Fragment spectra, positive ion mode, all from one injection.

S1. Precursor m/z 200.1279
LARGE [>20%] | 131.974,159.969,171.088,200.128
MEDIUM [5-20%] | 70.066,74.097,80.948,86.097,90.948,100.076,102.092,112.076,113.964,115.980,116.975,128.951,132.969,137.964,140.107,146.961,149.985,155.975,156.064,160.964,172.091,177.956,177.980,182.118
Best ion formula, uncertain: C10H18NO3+. Much of the strong signal is not assigned to this ion. RT 0.4 min.

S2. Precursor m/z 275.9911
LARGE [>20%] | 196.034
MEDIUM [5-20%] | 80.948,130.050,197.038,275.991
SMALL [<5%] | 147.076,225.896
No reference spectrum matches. Formula: undetermined. Precursor loses SO3 to 196.034. RT 0.6 min.

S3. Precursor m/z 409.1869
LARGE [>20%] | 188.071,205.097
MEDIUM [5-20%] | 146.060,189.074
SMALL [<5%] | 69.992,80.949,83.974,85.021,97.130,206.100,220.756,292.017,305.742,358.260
[2M+H]+ of C11H12N2O2, probably Tryptophan, NC(Cc1c[nH]c2ccccc12)C(=O)O. This ion alone may not settle the call. RT 1.0 min.
Annotated peaks: 146.060: C9H8NO+; 188.071: C11H10NO2+ from *C(Cc1c[nH]c2ccccc12)C(=O)O; 205.097: C11H13N2O2+

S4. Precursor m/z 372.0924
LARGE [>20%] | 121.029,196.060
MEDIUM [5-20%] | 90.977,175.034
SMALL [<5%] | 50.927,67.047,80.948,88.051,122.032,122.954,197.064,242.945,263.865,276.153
Best ion formula, uncertain: C15H18NO10+. This ion alone may not settle the call. RT 1.3 min.
Annotated peaks: 121.029: C7H5O2+; 196.060: C9H10NO4+

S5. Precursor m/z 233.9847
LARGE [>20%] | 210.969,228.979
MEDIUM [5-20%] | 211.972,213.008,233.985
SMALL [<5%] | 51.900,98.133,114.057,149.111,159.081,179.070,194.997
Reads as inorganic or metal-containing ion. RT 3.0 min.

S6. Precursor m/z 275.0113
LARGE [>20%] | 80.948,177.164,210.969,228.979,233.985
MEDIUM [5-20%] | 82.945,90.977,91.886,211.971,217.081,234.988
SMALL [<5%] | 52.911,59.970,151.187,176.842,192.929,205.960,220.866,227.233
Reads as inorganic or metal-containing ion. RT 3.0 min.

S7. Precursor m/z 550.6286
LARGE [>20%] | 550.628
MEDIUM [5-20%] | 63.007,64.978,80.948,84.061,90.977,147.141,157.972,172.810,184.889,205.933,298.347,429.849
Reads as inorganic or metal-containing ion. RT 7.1 min.

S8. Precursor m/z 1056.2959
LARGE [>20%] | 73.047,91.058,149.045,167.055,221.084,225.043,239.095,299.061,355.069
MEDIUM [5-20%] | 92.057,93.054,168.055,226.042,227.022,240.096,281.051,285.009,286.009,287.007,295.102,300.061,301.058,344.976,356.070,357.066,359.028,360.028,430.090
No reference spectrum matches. Formula: undetermined. By mass alone: 149.045 C5H9O5+, 93.054 C3H9O3+. RT 7.7 min.

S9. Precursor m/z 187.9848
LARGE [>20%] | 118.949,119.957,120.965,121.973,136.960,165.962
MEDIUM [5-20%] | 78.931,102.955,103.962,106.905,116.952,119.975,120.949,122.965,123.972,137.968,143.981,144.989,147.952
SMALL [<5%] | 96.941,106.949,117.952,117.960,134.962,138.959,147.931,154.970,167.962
Reads as inorganic or metal-containing ion. RT 8.3 min.

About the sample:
Organism or sample type: Homo sapiens
Instrument: Q Exactive
Material: blood plasma
Project: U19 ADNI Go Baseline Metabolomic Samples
Keywords: plasma
MassIVE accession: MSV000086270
